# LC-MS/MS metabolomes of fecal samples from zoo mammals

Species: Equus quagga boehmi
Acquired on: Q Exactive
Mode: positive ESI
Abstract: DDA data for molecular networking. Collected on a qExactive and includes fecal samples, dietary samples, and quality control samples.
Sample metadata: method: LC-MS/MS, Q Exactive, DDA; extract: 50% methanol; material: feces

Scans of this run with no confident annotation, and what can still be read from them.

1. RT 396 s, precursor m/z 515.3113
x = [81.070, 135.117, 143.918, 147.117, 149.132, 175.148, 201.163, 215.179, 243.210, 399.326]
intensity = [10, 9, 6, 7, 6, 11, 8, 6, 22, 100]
Low-mass fragments fit 149.132 C11H17+, 147.117 C11H15+, 135.117 C10H15+, 81.070 C6H9+. Ranked ion formulas (unconfirmed): C29H43N2O6+ (score 0.09, explains 87%). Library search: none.

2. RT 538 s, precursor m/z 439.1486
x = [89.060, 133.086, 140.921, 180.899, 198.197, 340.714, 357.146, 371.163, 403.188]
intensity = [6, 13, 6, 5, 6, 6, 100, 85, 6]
Low-mass fragments fit 133.086 C6H13O3+, 89.060 C4H9O2+. Ranked ion formulas (unconfirmed): C26H24NaO5+ (score 0.31, explains 68%); C21H28O8P+ (score 0.14, explains 68%). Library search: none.

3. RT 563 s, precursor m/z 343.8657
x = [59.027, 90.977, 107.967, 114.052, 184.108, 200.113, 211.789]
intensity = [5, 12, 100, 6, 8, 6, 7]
Reads as inorganic or metal-containing ion. Estimated probability 0.65.

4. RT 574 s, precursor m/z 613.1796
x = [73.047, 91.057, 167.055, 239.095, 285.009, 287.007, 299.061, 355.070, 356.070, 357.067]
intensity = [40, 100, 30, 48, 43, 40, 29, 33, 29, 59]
No confident formula. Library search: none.
